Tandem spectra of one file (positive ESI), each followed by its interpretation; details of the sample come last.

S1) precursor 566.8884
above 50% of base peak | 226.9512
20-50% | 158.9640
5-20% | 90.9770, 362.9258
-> Likely inorganic or metal-containing ion. (p = 0.80). Observed at 1.8 min.

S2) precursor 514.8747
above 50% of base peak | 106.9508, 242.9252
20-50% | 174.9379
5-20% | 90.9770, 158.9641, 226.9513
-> Likely inorganic or metal-containing ion. (p = 0.80). Observed at 1.8 min.

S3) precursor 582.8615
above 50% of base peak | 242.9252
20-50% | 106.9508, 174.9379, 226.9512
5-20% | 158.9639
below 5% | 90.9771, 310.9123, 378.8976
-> Likely inorganic or metal-containing ion. (p = 0.80). Observed at 1.8 min.

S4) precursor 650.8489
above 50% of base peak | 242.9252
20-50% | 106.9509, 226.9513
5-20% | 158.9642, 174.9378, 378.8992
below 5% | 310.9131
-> Likely inorganic or metal-containing ion. (p = 0.80). Observed at 1.8 min.

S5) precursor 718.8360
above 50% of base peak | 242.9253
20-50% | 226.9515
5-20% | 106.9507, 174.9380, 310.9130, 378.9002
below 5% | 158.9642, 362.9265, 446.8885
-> Probably not a sample metabolite as such: salt cluster ion, C10H10O20Na10K+. (p = 0.83). Observed at 1.8 min.

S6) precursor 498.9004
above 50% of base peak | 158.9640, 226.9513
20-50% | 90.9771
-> Probably not a sample metabolite as such: salt cluster ion, C7H3O10F6Na6+. (p = 0.96). Observed at 1.8 min.

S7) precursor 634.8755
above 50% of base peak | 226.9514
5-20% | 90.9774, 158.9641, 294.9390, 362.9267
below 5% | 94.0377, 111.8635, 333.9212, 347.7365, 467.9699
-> Likely inorganic or metal-containing ion. (p = 0.80). Observed at 1.8 min.

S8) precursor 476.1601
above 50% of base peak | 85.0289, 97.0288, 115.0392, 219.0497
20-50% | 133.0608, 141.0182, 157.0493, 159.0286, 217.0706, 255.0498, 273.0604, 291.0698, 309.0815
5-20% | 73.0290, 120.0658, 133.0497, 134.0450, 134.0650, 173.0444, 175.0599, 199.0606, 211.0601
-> C16H30NO15+; most likely C16H26O15 as [M+NH4]+. No structure assigned. A better scan would help confirm this. (p = 0.83). Observed at 1.8 min.
Peaks: 73.0290 C3H5O2+ | 85.0289 C4H5O2+ | 97.0288 C5H5O2+ | 115.0392 C5H7O3+ | 133.0497 C5H9O4+ | 141.0182 C6H5O4+ | 157.0493 C7H9O4+ | 159.0286 C6H7O5+ | 173.0444 C7H9O5+ | 175.0599 C7H11O5+ | 199.0606 C9H11O5+ | 211.0601 C10H11O5+ | 217.0706 C9H13O6+ | 219.0497 C8H11O7+ | 255.0498 C11H11O7+ | 309.0815 C11H17O10+
Structure candidates for C16H26O15 [M+NH4]+, most likely first: O=C(O)CC(O)C(=O)OCC1(OC2OC(CO)C(O)C(O)C2O)OC(CO)C(O)C1O 9% | O=C(O)CC(O)C(=O)OCC1OC(OC2(CO)OC(CO)C(O)C2O)C(O)C(O)C1O (in silico) 7% | O=C(O)CC(O)C(=O)OCC1OC(O)C(O)C(O)C1OC1OC(CO)C(O)C(O)C1O 6% | other 78%

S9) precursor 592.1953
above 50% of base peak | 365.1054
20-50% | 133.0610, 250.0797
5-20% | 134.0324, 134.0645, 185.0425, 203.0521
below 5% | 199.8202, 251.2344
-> Tentative formulas, best first: C21H35N3NaO15+ 0.12. Observed at 1.9 min.

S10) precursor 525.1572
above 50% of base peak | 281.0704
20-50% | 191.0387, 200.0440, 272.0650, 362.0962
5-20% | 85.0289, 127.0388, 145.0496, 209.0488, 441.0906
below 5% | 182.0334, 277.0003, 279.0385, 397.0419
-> Ion formula C22H30NaO13+; adduct and structure open. Another ion of the same compound would help confirm this. (p = 0.92). Observed at 1.9 min.
Peaks: 85.0289 C4H5O2+ | 127.0388 C6H7O3+ | 145.0496 C6H9O4+ | 200.0440 C10H9NaO3+• | 272.0650 C13H13NaO5+• | 362.0962 C16H19NaO8+•

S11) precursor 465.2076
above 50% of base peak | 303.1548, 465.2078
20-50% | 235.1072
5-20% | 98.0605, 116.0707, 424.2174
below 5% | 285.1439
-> Tentatively COC1=C(NC(CCC(N)=O)COC2OC(CO)C(O)C(O)C2O)CC(O)(CO)CC1=O or a related isomer (C19H32N2O11, [M+H]+). (p = 0.51). Observed at 1.9 min.
Peaks: 98.0605 C5H8NO+ | 116.0707 C5H10NO2+ | 235.1072 C12H15N2O3+ | 303.1548 C13H23N2O6+ | 465.2078 C19H33N2O11+ (precursor)
Structure candidates for C19H32N2O11 [M+H]+, most likely first: COC1=C(NC(CCC(N)=O)COC2OC(CO)C(O)C(O)C2O)CC(O)(CO)CC1=O 38% | COC1=C(NC(CCC(N)=O)COC2C(CO)OC(O)C(O)C2O)CC(O)(CO)CC1=O 18% | COC1=C(NC(CO)CCC(N)=O)CC(CO)(OC2C(CO)OC(O)C(O)C2O)CC1=O 3% | other 41%

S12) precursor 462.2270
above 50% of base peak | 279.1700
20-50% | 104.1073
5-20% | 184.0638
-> Fragments with one fitting formula: 104.1073 C5H14NO+. Often a marker: 104.1073 (choline); isomers are possible. Tentative formulas, best first: C20H36N3O7S+ 0.10. Observed at 1.9 min.

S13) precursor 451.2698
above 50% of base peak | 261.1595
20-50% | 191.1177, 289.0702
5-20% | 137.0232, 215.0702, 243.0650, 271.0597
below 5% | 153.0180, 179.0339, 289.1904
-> Ion formula probably C26H35N4O3+. (p = 0.71). Observed at 1.9 min.
Peaks: 137.0232 C7H5O3+ | 191.1177 C11H15N2O+ | 215.0702 C13H11O3+ | 261.1595 C15H21N2O2+ | 289.1904 C17H25N2O2+

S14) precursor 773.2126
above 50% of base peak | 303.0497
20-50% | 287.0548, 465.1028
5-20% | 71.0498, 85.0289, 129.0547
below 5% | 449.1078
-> C33H41O21+; most likely C33H40O21 as [M+H]+. No structure assigned. Class: Flavonoids. (p = 0.99). Observed at 1.9 min.
Peaks: 71.0498 C4H7O+ | 85.0289 C4H5O2+ | 129.0547 C6H9O3+ | 287.0548 C15H11O6+ | 303.0497 C15H11O7+ | 465.1028 C21H21O12+
Structure candidates for C33H40O21 [M+H]+, most likely first: CC1OC(OC2C(Oc3c(-c4ccc(O)c(O)c4)oc4cc(OC5OC(CO)C(O)C(O)C5O)cc(O)c4c3=O)OC(CO)C(O)C2O)C(O)C(O)C1O 8% | CC1OC(OCC2OC(Oc3c(-c4ccc(O)cc4)oc4cc(O)c(OC5OC(CO)C(O)C(O)C5O)c(O)c4c3=O)C(O)C(O)C2O)C(O)C(O)C1O 4% | CC1OC(OCC2OC(Oc3cc(O)c4c(=O)c(OC5OC(CO)C(O)C(O)C5O)c(-c5ccc(O)c(O)c5)oc4c3)C(O)C(O)C2O)C(O)C(O)C1O 3% | other 85%

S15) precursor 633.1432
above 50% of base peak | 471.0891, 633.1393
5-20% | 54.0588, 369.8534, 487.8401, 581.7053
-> C27H30NaO16+; most likely C27H30O16 as [M+Na]+. No structure assigned. Another ion of the same compound would help confirm this. (p = 0.87). Observed at 2.1 min.
Peaks: 471.0891 C21H20NaO11+ | 633.1393 C27H30NaO16+ (precursor)

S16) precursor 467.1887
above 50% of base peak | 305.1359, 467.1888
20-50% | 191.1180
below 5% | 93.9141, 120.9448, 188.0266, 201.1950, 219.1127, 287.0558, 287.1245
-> Ion formula probably C21H32NaO10+. (p = 0.52). Observed at 3.2 min.
Peaks: 287.1245 C15H20NaO4+ | 305.1359 C15H22NaO5+ | 467.1888 C21H32NaO10+ (precursor)

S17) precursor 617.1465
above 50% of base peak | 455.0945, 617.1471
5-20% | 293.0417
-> C27H30NaO15+; most likely C27H30O15 as [M+Na]+. No structure assigned. (p = 0.99). Observed at 3.2 min.
Peaks: 293.0417 C15H10NaO5+ | 455.0945 C21H20NaO10+ | 617.1471 C27H30NaO15+ (precursor)

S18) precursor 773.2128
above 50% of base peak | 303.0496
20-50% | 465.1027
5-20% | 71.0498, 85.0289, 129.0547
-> C33H41O21+; most likely C33H40O21 as [M+H]+. No structure assigned. Class: Flavonoids. (p = 1.00). Observed at 3.4 min.
Peaks: 71.0498 C4H7O+ | 85.0289 C4H5O2+ | 129.0547 C6H9O3+ | 303.0496 C15H11O7+ | 465.1027 C21H21O12+
Structure candidates for C33H40O21 [M+H]+, most likely first: CC1OC(OC2C(Oc3c(-c4ccc(O)c(O)c4)oc4cc(OC5OC(CO)C(O)C(O)C5O)cc(O)c4c3=O)OC(CO)C(O)C2O)C(O)C(O)C1O 8% | CC1OC(OCC2OC(Oc3c(-c4ccc(O)cc4)oc4cc(O)c(OC5OC(CO)C(O)C(O)C5O)c(O)c4c3=O)C(O)C(O)C2O)C(O)C(O)C1O 4% | CC1OC(OCC2OC(Oc3cc(O)c4c(=O)c(OC5OC(CO)C(O)C(O)C5O)c(-c5ccc(O)c(O)c5)oc4c3)C(O)C(O)C2O)C(O)C(O)C1O 3% | other 85%

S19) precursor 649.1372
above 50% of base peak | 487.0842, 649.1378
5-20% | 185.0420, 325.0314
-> Tentatively q-Gal-glu, O=c1c(OC2OC(CO)C(O)C(O)C2O)c(-c2ccc(O)c(O)c2)oc2cc(OC3OC(CO)C(O)C(O)C3O)cc(O)c12 or a related isomer (C27H30O17, [M+Na]+). Class: Flavonoids. (p = 0.52). Observed at 3.5 min.
Peaks: 185.0420 C6H10NaO5+ | 325.0314 C15H10NaO7+ | 487.0842 C21H20NaO12+ | 649.1378 C27H30NaO17+ (precursor)

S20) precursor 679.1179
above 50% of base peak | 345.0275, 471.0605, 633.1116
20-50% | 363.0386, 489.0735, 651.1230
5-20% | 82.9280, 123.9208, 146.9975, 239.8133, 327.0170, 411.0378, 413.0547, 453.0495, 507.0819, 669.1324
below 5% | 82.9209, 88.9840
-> Precursor loses CO to 651.1230, CH2O2 to 633.1116. Tentative formulas, best first: C20H32NaO24+ 0.12. Observed at 3.6 min.

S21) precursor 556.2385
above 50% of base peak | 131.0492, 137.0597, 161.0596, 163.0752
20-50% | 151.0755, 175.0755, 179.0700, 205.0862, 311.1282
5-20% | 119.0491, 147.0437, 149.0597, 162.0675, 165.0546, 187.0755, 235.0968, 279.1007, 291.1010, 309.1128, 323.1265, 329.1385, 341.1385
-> Tentatively COc1cc(C(OC2OC(CO)C(O)C(O)C2O)C(CO)Oc2ccc(C=CCO)cc2OC)ccc1O or a related isomer (C26H34O12, [M+NH4]+). (p = 0.53). Observed at 3.9 min.
Peaks: 119.0491 C8H7O+ | 131.0492 C9H7O+ | 137.0597 C8H9O2+ | 147.0437 C9H7O2+ | 149.0597 C9H9O2+ | 151.0755 C9H11O2+ | 161.0596 C10H9O2+ | 163.0752 C10H11O2+ | 165.0546 C9H9O3+ | 175.0755 C11H11O2+ | 179.0700 C10H11O3+ | 187.0755 C12H11O2+ | 205.0862 C12H13O3+ | 235.0968 C13H15O4+ | 279.1007 C18H15O3+ | 291.1010 C19H15O3+ | 329.1385 C19H21O5+
Structure candidates for C26H34O12 [M+NH4]+, most likely first: Citrusin A, COc1cc(C=CCO)ccc1OC(CO)C(O)c1ccc(OC2OC(CO)C(O)C(O)C2O)c(OC)c1 30% | COc1ccc(C(OC2OC(CO)C(O)C(O)C2O)C(CO)Oc2ccc(C=CCO)cc2OC)cc1O 13% | COc1cc(C(OC2OC(CO)C(O)C(O)C2O)C(CO)Oc2ccc(C=CCO)cc2OC)ccc1O 11% | COc1cc(C(O)C(CO)Oc2ccc(C=CCOC3OC(CO)C(O)C(O)C3O)cc2OC)ccc1O 7% | COc1cc(C(O)C(COC2OC(CO)C(O)C(O)C2O)Oc2ccc(C=CCO)cc2OC)ccc1O 7% | other 32%

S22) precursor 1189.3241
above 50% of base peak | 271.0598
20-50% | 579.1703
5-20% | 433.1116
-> Ion formula probably C54H61O30+. (p = 0.86). Observed at 3.9 min.
Peaks: 271.0598 C15H11O5+ | 433.1116 C21H21O10+

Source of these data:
Species: Baptisia tinctoria
MS platform: Orbitrap Fusion
Study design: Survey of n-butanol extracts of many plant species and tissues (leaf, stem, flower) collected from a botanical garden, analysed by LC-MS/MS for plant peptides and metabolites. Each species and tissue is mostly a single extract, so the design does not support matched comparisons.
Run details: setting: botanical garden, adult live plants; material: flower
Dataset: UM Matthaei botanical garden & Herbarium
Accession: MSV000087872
